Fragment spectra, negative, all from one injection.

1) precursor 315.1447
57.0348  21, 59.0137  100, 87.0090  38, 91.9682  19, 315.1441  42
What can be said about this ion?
Composition C15H23O7-; not identified further. This scan alone may not settle the call. Estimated probability 0.93. It comes off at 18.0 min. Collision energy 30.
Fragment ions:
  315.1441: C15H23O7- precursor
  87.0090: C3H3O3-
  59.0137: C2H3O2-
  57.0348: C3H5O-

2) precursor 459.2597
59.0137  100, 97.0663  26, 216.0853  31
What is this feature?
Ion formula probably C23H39O9-. This scan alone may not settle the call. Estimated probability 0.83. The spectrum may be mixed. It comes off at 18.0 min. Collision energy 30.
Fragment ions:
  97.0663: C6H9O-
  59.0137: C2H3O2-

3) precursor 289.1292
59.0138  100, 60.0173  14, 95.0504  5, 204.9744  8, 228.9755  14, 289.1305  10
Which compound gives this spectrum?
Ion formula probably C13H21O7-. This scan alone may not settle the call. Estimated probability 0.79. The spectrum may be mixed. It comes off at 18.0 min. Collision energy 30.
Fragment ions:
  289.1305: C13H21O7- precursor
  95.0504: C6H7O- (loss of C7H14O6)
  59.0138: C2H3O2-

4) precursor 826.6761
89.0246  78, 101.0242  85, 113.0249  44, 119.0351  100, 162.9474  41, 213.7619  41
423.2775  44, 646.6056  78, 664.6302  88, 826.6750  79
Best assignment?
Probably HexCer 42:1;O3, C48H93NO9, as [M-H]-. Estimated probability 0.87. It comes off at 18.0 min. Collision energy 30.
Fragment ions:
  826.6750: C48H92NO9- precursor
  646.6056: C46H78O-•
  423.2775: C27H37NO3-•
  119.0351: C4H7O4-
  113.0249: C5H5O3-
  101.0242: C4H5O3-
  89.0246: C3H5O3-

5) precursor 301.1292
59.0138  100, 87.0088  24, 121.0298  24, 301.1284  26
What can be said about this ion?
Ion formula probably C14H21O7-. Estimated probability 0.68. The spectrum may be mixed. It comes off at 18.0 min. Collision energy 30.
Fragment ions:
  301.1284: C14H21O7- precursor
  121.0298: C7H5O2- (loss of C7H16O5)
  87.0088: C3H3O3-
  59.0138: C2H3O2-

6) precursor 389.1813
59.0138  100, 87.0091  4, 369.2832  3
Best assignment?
Ion formula probably C18H29O9-. Estimated probability 0.67. The spectrum may be mixed. It comes off at 18.0 min. Collision energy 30.
Fragment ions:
  59.0138: C2H3O2-

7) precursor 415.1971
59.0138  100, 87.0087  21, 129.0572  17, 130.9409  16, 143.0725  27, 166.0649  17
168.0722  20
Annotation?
Composition C20H31O9-; not identified further. This scan alone may not settle the call. Estimated probability 0.94. The spectrum may be mixed. It comes off at 18.0 min. Collision energy 30.
Fragment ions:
  87.0087: C3H3O3-
  59.0138: C2H3O2-

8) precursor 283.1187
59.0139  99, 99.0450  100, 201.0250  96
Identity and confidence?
Ion formula probably C14H19O6-. This scan alone may not settle the call. Estimated probability 0.79. The spectrum may be mixed. It comes off at 18.0 min. Collision energy 30.
Fragment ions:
  99.0450: C5H7O2- (loss of C9H12O4)
  59.0139: C2H3O2-

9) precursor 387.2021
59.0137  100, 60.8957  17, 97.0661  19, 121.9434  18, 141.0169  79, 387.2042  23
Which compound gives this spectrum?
Ion formula probably C19H31O8-. This scan alone may not settle the call. Estimated probability 0.80. The spectrum may be mixed. It comes off at 18.0 min. Collision energy 30.
Fragment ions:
  387.2042: C19H31O8- precursor
  97.0661: C6H9O-
  59.0137: C2H3O2-

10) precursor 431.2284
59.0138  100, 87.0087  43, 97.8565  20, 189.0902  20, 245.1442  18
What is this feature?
Composition C21H35O9-; not identified further. This scan alone may not settle the call. Estimated probability 0.98. It comes off at 18.0 min. Collision energy 30.
Fragment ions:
  87.0087: C3H3O3-
  59.0138: C2H3O2-

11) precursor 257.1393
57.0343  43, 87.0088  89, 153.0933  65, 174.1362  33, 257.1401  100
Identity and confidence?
Ion formula probably C13H21O5-. Estimated probability 0.72. The spectrum may be mixed. It comes off at 18.0 min. Collision energy 30.
Fragment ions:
  257.1401: C13H21O5- precursor
  87.0088: C3H3O3- (loss of C10H18O2)
  57.0343: C3H5O-

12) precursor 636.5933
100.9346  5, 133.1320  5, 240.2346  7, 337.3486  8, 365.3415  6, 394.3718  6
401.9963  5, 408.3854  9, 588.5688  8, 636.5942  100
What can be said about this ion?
Tentatively the lipid Cer 40:1;O3 (C40H79NO4, [M-H]-). It comes off at 18.0 min. Collision energy 30.

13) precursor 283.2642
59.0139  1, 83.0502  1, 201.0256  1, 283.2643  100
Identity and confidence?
Ion formula probably C18H35O2-. May be an in-source fragment. Estimated probability 0.64. It comes off at 18.0 min. Collision energy 30.
Fragment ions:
  283.2643: C18H35O2- precursor
  83.0502: C5H7O-
  59.0139: C2H3O2-

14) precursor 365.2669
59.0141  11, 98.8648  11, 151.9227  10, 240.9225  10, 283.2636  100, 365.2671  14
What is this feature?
Candidate ion formulas, none certain: C20H36F3O2-, score 0.14. It comes off at 18.0 min. Collision energy 30.

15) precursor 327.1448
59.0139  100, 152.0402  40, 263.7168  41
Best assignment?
Ion formula probably C16H23O7-. This scan alone may not settle the call. Estimated probability 0.88. The spectrum may be mixed. It comes off at 18.0 min. Collision energy 30.
Fragment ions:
  59.0139: C2H3O2-

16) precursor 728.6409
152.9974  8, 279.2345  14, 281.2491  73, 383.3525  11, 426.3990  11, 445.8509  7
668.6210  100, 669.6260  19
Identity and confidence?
Likely formula C41H83NO5 ([M+CH3COO]-, ion C43H86NO7-). Estimated probability 0.71. It comes off at 18.0 min. Collision energy 30.
Fragment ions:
  668.6210: C41H82NO5- (loss of C2H4O2)
  383.3525: C24H47O3-
  281.2491: C18H33O2-

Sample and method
Mass spectrometer: Thermo Orbitrap ID-X Tribrid
This injection: method: negative mode lipidomics, C18; run type: pooled QC; chromatography: Reversed phase; Thermo Accucore Vanquish C18+ UHPLC (100 x 2.1mm, 1.5um); material: Worms
Study: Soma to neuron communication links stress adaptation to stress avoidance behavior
